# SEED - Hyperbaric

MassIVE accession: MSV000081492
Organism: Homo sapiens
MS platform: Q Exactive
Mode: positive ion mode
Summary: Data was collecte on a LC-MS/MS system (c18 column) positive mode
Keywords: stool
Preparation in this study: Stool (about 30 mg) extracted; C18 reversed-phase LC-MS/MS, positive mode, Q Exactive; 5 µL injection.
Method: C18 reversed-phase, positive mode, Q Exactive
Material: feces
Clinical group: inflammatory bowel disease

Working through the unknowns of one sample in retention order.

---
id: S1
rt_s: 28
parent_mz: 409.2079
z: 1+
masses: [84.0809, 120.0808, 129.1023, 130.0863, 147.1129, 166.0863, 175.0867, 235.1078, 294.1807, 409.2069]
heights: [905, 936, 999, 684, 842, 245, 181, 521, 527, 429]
ann: ["C5H10N+", "C8H10N+", "C6H13N2O+", "C6H12NO2+", "C6H15N2O2+", "C9H12NO2+", "C10H11N2O+", "C12H15N2O3+ loss of C7H14N2O3", "C15H24N3O3+ loss of C4H5NO3", "C19H29N4O6+ (precursor)"]
Assignment: [M+H]+ of C19H28N4O6; a weak lead is Asp-Phe-Lys, NCCCCC(NC(=O)C(Cc1ccccc1)NC(=O)C(N)CC(=O)O)C(=O)O or something close to it.
Possible structures for C19H28N4O6 [M+H]+ (probability): 0.64 Asp-Phe-Lys, NCCCCC(NC(=O)C(Cc1ccccc1)NC(=O)C(N)CC(=O)O)C(=O)O; 0.36 not listed

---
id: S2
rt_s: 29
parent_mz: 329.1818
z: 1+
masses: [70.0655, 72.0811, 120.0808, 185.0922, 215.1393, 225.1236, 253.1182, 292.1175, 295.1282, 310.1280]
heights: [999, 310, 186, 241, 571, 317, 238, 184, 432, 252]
ann: ["C4H8N+", "C4H10N+", "C8H10N+", "C8H13N2O3+ loss of C6H12N2O2", "C10H19N2O3+ loss of C4H6N2O2", "C11H17N2O3+ loss of C3H8N2O2", "C12H17N2O4+ loss of C2H8N2O", null, null, null]
Assignment: [M+H]+ of C14H24N4O5; a weak lead is Asn-Pro-Val, CC(C)C(NC(=O)C1CCCN1C(=O)C(N)CC(N)=O)C(=O)O or something close to it.
Possible structures for C14H24N4O5 [M+H]+ (probability): 0.66 Asn-Pro-Val, CC(C)C(NC(=O)C1CCCN1C(=O)C(N)CC(N)=O)C(=O)O; 0.34 not listed

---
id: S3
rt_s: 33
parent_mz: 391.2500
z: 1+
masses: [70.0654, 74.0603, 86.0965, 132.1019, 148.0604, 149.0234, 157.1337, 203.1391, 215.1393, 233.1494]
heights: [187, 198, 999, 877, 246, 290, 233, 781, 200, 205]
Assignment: Low-mass fragments fit 157.1337 C8H17N2O+, 132.1019 C6H14NO2+, 86.0965 C5H12N+, 74.0603 C3H8NO+, 70.0654 C4H8N+. Possible markers: 86.0965 (leucine or isoleucine immonium), 70.0654 (proline immonium). No confident formula. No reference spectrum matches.

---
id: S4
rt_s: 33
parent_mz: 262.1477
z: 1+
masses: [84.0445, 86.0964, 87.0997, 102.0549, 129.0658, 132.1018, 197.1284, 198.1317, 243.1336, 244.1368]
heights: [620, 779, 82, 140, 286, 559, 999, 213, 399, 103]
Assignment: C11H21N2O5+; most likely C11H20N2O5 as [M+H]+. No structure assigned. Likely class: Carboxylic acids and derivatives. The selected precursor is its M+1 isotope peak.

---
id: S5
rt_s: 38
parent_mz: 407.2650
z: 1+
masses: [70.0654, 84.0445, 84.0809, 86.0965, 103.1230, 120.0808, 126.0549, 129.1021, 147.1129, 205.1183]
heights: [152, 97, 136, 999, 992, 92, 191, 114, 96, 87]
ann: ["C4H8N+", "C4H6NO+", "C5H10N+", "C5H12N+", "C5H15N2+", "C8H10N+", "C6H8NO2+", "C6H13N2O+", "C6H15N2O2+", "C8H17N2O4+"]
Assignment: Best ion formula, uncertain: C21H35N4O4+.
Possible structures for C21H34N4O4 [M+H]+ (probability): 0.19 isoleucylphenylalanyllysine, CCC(C)C(N)C(=O)NC(Cc1ccccc1)C(=O)NC(CCCCN)C(=O)O; 0.11 Leu-Lys-Phe, CC(C)CC(N)C(=O)NC(CCCCN)C(=O)NC(Cc1ccccc1)C(=O)O; 0.06 leucylphenylalanyllysine, CC(C)CC(N)C(=O)NC(Cc1ccccc1)C(=O)NC(CCCCN)C(=O)O; 0.03 Ile-Lys-Phe, CCC(C)C(N)C(=O)NC(CCCCN)C(=O)NC(Cc1ccccc1)C(=O)O; 0.61 not listed

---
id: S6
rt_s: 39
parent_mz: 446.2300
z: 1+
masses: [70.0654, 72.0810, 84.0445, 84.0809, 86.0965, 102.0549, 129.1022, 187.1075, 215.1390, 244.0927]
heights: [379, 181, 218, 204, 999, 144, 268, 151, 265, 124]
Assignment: Low-mass fragments fit 129.1022 C6H13N2O+, 102.0549 C4H8NO2+, 86.0965 C5H12N+, 84.0809 C5H10N+, 84.0445 C4H6NO+, 72.0810 C4H10N+, 70.0654 C4H8N+. Possible markers: 86.0965 (leucine or isoleucine immonium), 84.0809 (lysine or pipecolate immonium), 84.0445 (glutamate or glutamine fragment). No confident formula. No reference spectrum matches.

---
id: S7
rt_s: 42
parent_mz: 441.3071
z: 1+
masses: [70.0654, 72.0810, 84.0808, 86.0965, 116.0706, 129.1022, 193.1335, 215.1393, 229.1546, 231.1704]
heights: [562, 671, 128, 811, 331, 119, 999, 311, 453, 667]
ann: ["C4H8N+", "C4H10N+", "C5H10N+", "C5H12N+", "C5H10NO2+", "C6H13N2O+", "C11H17N2O+", "C10H19N2O3+", "C11H21N2O3+", "C11H23N2O3+"]
Assignment: Best ion formula, uncertain: C22H41N4O5+.

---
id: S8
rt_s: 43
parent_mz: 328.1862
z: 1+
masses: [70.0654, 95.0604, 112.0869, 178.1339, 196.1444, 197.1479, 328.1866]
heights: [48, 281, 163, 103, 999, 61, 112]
ann: ["C4H8N+", "C5H7N2+", "C5H10N3+", "C10H16N3+ loss of C5H10O5", "C10H18N3O+ loss of C5H8O4", null, "C15H26N3O5+ (precursor)"]
Assignment: C15H26N3O5+; most likely C15H25N3O5 as [M+H]+. No structure assigned.

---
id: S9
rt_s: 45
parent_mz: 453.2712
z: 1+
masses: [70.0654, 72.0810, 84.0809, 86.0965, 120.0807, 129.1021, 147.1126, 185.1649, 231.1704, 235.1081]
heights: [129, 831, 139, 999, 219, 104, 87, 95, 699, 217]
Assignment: Low-mass fragments fit 147.1126 C6H15N2O2+, 129.1021 C6H13N2O+, 120.0807 C8H10N+, 86.0965 C5H12N+, 84.0809 C5H10N+, 72.0810 C4H10N+, 70.0654 C4H8N+. Possible markers: 120.0807 (phenylalanine immonium), 86.0965 (leucine or isoleucine immonium). Tentative formulas, best first: C22H37N4O6+ (score 0.15, explains 97%). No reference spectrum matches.

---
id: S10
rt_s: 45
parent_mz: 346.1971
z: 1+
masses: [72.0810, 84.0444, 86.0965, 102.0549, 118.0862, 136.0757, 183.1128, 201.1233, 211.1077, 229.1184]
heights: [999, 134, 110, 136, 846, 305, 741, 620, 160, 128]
ann: ["C4H10N+", "C4H6NO+", "C5H12N+", "C4H8NO2+", "C5H12NO2+", "C8H10NO+", "C9H15N2O2+ loss of C6H13NO4", "C9H17N2O3+ loss of C6H11NO3", "C10H15N2O3+ loss of C5H13NO3", "C10H17N2O4+ loss of C5H11NO2"]
Assignment: [M+H]+ of C15H27N3O6; a weak lead is Glu-Val-Val, CC(C)C(NC(=O)C(NC(=O)C(N)CCC(=O)O)C(C)C)C(=O)O or something close to it.
Possible structures for C15H27N3O6 [M+H]+ (probability): 0.60 Glu-Val-Val, CC(C)C(NC(=O)C(NC(=O)C(N)CCC(=O)O)C(C)C)C(=O)O; 0.40 not listed

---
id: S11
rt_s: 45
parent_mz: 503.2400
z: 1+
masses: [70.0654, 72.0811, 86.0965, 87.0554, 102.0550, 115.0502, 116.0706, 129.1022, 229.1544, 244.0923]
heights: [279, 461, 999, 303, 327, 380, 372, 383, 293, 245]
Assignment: Low-mass fragments fit 129.1022 C6H13N2O+, 116.0706 C5H10NO2+, 115.0502 C4H7N2O2+, 102.0550 C4H8NO2+, 87.0554 C3H7N2O+, 86.0965 C5H12N+, 72.0811 C4H10N+, 70.0654 C4H8N+. Possible markers: 86.0965 (leucine or isoleucine immonium), 70.0654 (proline immonium). No confident formula. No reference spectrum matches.

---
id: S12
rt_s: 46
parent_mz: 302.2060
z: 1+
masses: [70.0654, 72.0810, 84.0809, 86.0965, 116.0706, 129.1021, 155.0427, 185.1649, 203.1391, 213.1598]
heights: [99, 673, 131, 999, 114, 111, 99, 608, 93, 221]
ann: ["C4H8N+", "C4H10N+", "C5H10N+", "C5H12N+", "C5H10NO2+ loss of C9H18N2O2", "C6H13N2O+ loss of C8H15NO3", null, "C10H21N2O+ loss of C4H7NO3", "C9H19N2O3+ loss of C5H9NO", "C11H21N2O2+ loss of C3H7NO2"]
Assignment: [M+H]+ of C14H27N3O4; a weak lead is Ile-Val-Ala, CCC(C)C(N)C(=O)NC(C(=O)NC(C)C(=O)O)C(C)C or something close to it.
Possible structures for C14H27N3O4 [M+H]+ (probability): 0.24 Ile-Val-Ala, CCC(C)C(N)C(=O)NC(C(=O)NC(C)C(=O)O)C(C)C; 0.04 Val-Ile-Ala, CCC(C)C(NC(=O)C(N)C(C)C)C(=O)NC(C)C(=O)O; 0.03 Leu-Val-Ala, CC(C)CC(N)C(=O)NC(C(=O)NC(C)C(=O)O)C(C)C; 0.69 not listed

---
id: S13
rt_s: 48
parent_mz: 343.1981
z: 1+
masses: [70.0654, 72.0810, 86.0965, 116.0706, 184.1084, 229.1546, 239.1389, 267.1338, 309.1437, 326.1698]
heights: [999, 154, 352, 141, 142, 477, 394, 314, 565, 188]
ann: ["C4H8N+", "C4H10N+", "C5H12N+", "C5H10NO2+", "C8H14N3O2+ loss of C7H13NO3", "C11H21N2O3+ loss of C4H6N2O2", "C12H19N2O3+ loss of C3H8N2O2", "C13H19N2O4+ loss of C2H8N2O", null, "C15H24N3O5+ loss of NH3"]
Assignment: [M+H]+ of C15H26N4O5; a weak lead is Asn-Pro-Ile, CCC(C)C(NC(=O)C1CCCN1C(=O)C(N)CC(N)=O)C(=O)O or something close to it.
Possible structures for C15H26N4O5 [M+H]+ (probability): 0.14 Asn-Pro-Ile, CCC(C)C(NC(=O)C1CCCN1C(=O)C(N)CC(N)=O)C(=O)O; 0.08 Asn-Pro-Leu, CC(C)CC(NC(=O)C1CCCN1C(=O)C(N)CC(N)=O)C(=O)O; 0.78 not listed

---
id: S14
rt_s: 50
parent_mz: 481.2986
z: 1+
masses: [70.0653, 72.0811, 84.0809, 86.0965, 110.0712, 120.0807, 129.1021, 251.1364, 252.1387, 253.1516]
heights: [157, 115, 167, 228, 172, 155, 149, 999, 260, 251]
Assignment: Low-mass fragments fit 129.1021 C6H13N2O+, 120.0807 C8H10N+, 110.0712 C5H8N3+, 86.0965 C5H12N+, 84.0809 C5H10N+, 72.0811 C4H10N+, 70.0653 C4H8N+. Possible markers: 120.0807 (phenylalanine immonium), 110.0712 (histidine immonium), 86.0965 (leucine or isoleucine immonium). No confident formula. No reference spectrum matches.

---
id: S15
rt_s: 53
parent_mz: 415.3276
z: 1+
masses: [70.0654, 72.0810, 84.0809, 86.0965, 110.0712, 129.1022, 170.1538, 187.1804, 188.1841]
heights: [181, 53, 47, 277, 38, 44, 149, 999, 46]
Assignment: Low-mass fragments fit 170.1538 C10H20NO+, 86.0965 C5H12N+, 72.0810 C4H10N+, 70.0654 C4H8N+. Possible markers: 86.0965 (leucine or isoleucine immonium), 70.0654 (proline immonium). Tentative formulas, best first: C21H43N4O4+ (score 0.47, explains 96%). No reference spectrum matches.

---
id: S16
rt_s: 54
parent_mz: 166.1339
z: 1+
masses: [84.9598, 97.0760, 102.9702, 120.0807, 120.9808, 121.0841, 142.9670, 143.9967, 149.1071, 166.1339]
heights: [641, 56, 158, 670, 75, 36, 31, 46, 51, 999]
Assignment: Best ion formula, uncertain: C9H16N3+. This spectrum alone may not be enough to confirm it.

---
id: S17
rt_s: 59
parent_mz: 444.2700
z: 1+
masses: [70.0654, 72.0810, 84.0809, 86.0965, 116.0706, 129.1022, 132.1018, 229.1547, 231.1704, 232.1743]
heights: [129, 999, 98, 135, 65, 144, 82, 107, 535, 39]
ann: ["C4H8N+", "C4H10N+", "C5H10N+", "C5H12N+", "C5H10NO2+", "C6H13N2O+", "C6H14NO2+", "C11H21N2O3+", "C11H23N2O3+", null]
Assignment: Best ion formula, uncertain: C21H38N3O7+.

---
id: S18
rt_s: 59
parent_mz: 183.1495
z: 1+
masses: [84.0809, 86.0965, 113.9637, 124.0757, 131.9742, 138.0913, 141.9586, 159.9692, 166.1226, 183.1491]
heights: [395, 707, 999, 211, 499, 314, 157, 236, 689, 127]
ann: ["C5H10N+ loss of C5H9NO", "C5H12N+ loss of C5H7NO", null, "C7H10NO+ loss of C3H9N", null, "C8H12NO+ loss of C2H7N", null, null, "C10H16NO+ loss of NH3", "C10H19N2O+ (precursor)"]
Assignment: Best ion formula, uncertain: C10H19N2O+. Another ion of the same compound would help confirm this.

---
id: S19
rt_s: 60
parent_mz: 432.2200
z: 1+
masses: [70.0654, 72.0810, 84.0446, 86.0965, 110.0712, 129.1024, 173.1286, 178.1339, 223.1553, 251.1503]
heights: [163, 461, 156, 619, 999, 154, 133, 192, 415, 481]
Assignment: Low-mass fragments fit 173.1286 C8H17N2O2+, 129.1024 C6H13N2O+, 110.0712 C5H8N3+, 86.0965 C5H12N+, 84.0446 C4H6NO+, 72.0810 C4H10N+, 70.0654 C4H8N+. Possible markers: 110.0712 (histidine immonium), 86.0965 (leucine or isoleucine immonium), 84.0446 (glutamate or glutamine fragment). No confident formula. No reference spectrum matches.

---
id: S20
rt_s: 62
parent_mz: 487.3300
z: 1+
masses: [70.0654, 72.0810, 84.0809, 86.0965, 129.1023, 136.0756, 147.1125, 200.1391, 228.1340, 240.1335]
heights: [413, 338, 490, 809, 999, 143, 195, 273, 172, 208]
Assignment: Low-mass fragments fit 147.1125 C6H15N2O2+, 136.0756 C8H10NO+, 129.1023 C6H13N2O+, 86.0965 C5H12N+, 84.0809 C5H10N+, 72.0810 C4H10N+, 70.0654 C4H8N+. Possible markers: 86.0965 (leucine or isoleucine immonium), 84.0809 (lysine or pipecolate immonium), 70.0654 (proline immonium). No confident formula. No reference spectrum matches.

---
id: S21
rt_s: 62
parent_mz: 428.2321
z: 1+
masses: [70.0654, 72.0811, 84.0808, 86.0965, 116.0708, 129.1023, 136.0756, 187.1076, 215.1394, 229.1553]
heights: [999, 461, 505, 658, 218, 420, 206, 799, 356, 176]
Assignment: Low-mass fragments fit 136.0756 C8H10NO+, 129.1023 C6H13N2O+, 116.0708 C5H10NO2+, 86.0965 C5H12N+, 84.0808 C5H10N+, 72.0811 C4H10N+, 70.0654 C4H8N+. Possible markers: 136.0756 (tyrosine immonium), 86.0965 (leucine or isoleucine immonium), 84.0808 (lysine or pipecolate immonium). Tentative formulas, best first: C19H34N5O4S+ (score 0.09, explains 100%). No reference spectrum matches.

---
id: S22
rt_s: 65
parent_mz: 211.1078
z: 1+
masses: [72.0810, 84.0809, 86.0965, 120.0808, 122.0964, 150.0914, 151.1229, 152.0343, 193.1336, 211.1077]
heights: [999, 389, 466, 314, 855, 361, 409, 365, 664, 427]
ann: ["C4H10N+ loss of C6H5NO3", "C5H10N+ loss of C5H5NO3", "C5H12N+ loss of C5H3NO3", "C8H10N+ loss of C2H5NO3", "C8H12N+ loss of C2H3NO3", "C9H12NO+ loss of CH3NO2", null, "C7H6NO3+ loss of C3H9N", null, "C10H15N2O3+ (precursor)"]
Assignment: C10H15N2O3+; most likely C10H14N2O3 as [M+H]+. No structure assigned.
Possible structures for C10H14N2O3 [M+H]+ (probability): 0.12 NCCCCn1c(C=O)ccc1C(=O)O (in silico); 0.88 not listed

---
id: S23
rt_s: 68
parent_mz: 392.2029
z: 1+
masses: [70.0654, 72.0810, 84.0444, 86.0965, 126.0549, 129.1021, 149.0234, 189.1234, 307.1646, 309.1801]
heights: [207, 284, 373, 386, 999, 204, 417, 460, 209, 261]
ann: ["C4H8N+", "C4H10N+", "C4H6NO+", "C5H12N+", "C6H8NO2+", "C6H13N2O+", "C8H5O3+", "C8H17N2O3+", null, null]
Assignment: Best ion formula, uncertain: C16H30N3O8+.
Possible structures for C16H29N3O8 [M+H]+ (probability): 0.32 CC(=O)NC1C(NC(=O)CC(N)C(=O)OC(C)(C)C)OC(CO)C(O)C1O; 0.68 not listed

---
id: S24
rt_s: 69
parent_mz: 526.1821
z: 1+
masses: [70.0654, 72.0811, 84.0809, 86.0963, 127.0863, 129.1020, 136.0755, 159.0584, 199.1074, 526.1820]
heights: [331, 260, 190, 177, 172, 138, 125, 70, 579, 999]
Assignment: Tentative formulas, best first: C26H28N3O9+ (score 0.56, explains 89%). If right, neutral C26H27N3O9, [M+H]+. Assuming C26H28N3O9+: main product ions: 199.1074 C9H15N2O3+, 136.0755 C8H10NO+, 129.1020 C6H13N2O+, 127.0863 C6H11N2O+, 86.0963 C5H12N+, 84.0809 C5H10N+, 72.0811 C4H10N+, 70.0654 C4H8N+. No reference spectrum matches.

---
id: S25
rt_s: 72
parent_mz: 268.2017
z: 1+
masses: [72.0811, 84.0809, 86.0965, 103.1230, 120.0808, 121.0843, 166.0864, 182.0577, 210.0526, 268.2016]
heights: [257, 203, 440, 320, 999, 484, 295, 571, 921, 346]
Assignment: Low-mass fragments fit 120.0808 C8H10N+, 103.1230 C5H15N2+, 86.0965 C5H12N+, 84.0809 C5H10N+, 72.0811 C4H10N+. Possible markers: 120.0808 (phenylalanine immonium), 86.0965 (leucine or isoleucine immonium), 84.0809 (lysine or pipecolate immonium). No confident formula. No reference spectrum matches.

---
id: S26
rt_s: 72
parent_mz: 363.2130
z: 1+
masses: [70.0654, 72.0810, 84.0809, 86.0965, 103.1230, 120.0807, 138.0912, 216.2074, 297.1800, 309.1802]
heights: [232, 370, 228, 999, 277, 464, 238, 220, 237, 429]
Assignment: Low-mass fragments fit 138.0912 C8H12NO+, 120.0807 C8H10N+, 103.1230 C5H15N2+, 86.0965 C5H12N+, 84.0809 C5H10N+, 72.0810 C4H10N+, 70.0654 C4H8N+. Possible markers: 120.0807 (phenylalanine immonium), 86.0965 (leucine or isoleucine immonium), 84.0809 (lysine or pipecolate immonium). Tentative formulas, best first: C17H35N2O2S2+ (score 0.11, explains 75%). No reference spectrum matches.

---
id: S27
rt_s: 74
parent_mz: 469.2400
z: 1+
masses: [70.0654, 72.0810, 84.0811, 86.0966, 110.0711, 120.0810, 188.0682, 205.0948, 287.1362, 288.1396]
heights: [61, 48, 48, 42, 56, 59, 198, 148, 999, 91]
ann: ["C4H8N+", "C4H10N+", "C5H10N+", "C5H12N+", "C5H8N3+", "C8H10N+", null, null, null, null]
Assignment: Best ion formula, uncertain: C20H33N6O7+. This spectrum alone may not be enough to confirm it.

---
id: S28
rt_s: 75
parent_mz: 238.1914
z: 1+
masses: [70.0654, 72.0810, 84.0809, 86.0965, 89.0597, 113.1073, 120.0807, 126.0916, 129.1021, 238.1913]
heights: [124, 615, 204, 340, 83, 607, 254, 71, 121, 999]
ann: ["C4H8N+ loss of C9H16N2O", "C4H10N+ loss of C9H14N2O", "C5H10N+ loss of C8H14N2O", "C5H12N+ loss of C8H12N2O", null, "C6H13N2+ loss of C7H11NO", "C8H10N+ loss of C5H14N2O", "C7H12NO+ loss of C6H12N2", "C6H13N2O+ loss of C7H11N", "C13H24N3O+ (precursor)"]
Assignment: Best ion formula, uncertain: C13H24N3O+.

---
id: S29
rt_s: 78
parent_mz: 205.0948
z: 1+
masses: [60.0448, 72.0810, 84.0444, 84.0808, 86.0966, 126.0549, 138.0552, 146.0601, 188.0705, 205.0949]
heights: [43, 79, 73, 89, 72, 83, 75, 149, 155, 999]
ann: ["C2H6NO+ loss of C7H8NNaO", "C4H10N+ loss of C5H4NNaO2", "C4H6NO+ loss of C5H8NNaO", "C5H10N+ loss of C4H4NNaO2", "C5H12N+ loss of C4H2NNaO2", "C6H8NO2+ loss of C3H6NNa", "C7H8NO2+ loss of C2H6NNa", "C9H8NO+ loss of H6NNaO", null, "C9H14N2NaO2+ (precursor)"]
Assignment: Ion formula C9H14N2NaO2+; adduct and structure open. Another ion of the same compound would help confirm this.

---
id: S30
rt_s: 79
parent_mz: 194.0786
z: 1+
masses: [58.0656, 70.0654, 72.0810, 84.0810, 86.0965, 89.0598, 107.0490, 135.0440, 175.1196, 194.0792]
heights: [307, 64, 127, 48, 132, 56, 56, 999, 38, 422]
ann: ["C3H8N+ loss of C5H5NaO3", "C4H8N+ loss of C4H5NaO3", "C4H10N+ loss of C4H3NaO3", "C5H10N+ loss of C3H3NaO3", "C5H12N+ loss of C3HNaO3", "C4H9O2+ loss of C4H4NNaO", "C7H7O+ loss of CH6NNaO2", "C8H7O2+ loss of H6NNaO", null, "C8H13NNaO3+ (precursor)"]
Assignment: C8H13NNaO3+; most likely C8H13NO3 as [M+Na]+. No structure assigned. Another ion of the same compound would help confirm this.

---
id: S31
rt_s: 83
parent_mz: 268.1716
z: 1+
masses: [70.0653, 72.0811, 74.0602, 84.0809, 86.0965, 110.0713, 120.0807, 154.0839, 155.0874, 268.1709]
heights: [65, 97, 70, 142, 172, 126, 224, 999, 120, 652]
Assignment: C12H24N2NaO3+; most likely C12H24N2O3 as [M+Na]+. No structure assigned. The selected precursor is its M+1 isotope peak.

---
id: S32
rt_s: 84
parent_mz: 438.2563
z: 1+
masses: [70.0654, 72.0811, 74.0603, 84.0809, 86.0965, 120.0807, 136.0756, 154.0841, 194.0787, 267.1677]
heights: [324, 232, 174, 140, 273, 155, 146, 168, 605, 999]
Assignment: Low-mass fragments fit 136.0756 C8H10NO+, 120.0807 C8H10N+, 86.0965 C5H12N+, 84.0809 C5H10N+, 74.0603 C3H8NO+, 72.0811 C4H10N+, 70.0654 C4H8N+. Possible markers: 120.0807 (phenylalanine immonium), 86.0965 (leucine or isoleucine immonium), 70.0654 (proline immonium). No confident formula. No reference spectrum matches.

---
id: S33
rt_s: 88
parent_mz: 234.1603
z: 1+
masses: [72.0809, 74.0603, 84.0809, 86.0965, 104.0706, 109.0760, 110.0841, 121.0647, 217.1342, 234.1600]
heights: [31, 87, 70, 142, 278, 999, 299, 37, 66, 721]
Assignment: Tentative formulas, best first: C13H20N3O+ (score 0.84, explains 70%). If right, neutral C13H19N3O, [M+H]+. Assuming C13H20N3O+: fragment formulas: 217.1342 C13H17N2O+, 109.0760 C6H9N2+, 86.0965 C5H12N+, 84.0809 C5H10N+, 74.0603 C3H8NO+. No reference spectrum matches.

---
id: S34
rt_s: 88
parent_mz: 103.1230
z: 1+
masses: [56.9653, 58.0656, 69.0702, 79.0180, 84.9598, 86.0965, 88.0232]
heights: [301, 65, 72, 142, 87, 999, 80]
ann: [null, "C3H8N+ loss of C2H7N", null, null, null, "C5H12N+ loss of NH3", null]
Assignment: Tentatively Cadaverine, NCCCCCN (C5H14N2, [M+H]+). This spectrum alone may not be enough to confirm it.
Possible structures for C5H14N2 [M+H]+ (probability): 0.51 Cadaverine, NCCCCCN; 0.49 not listed
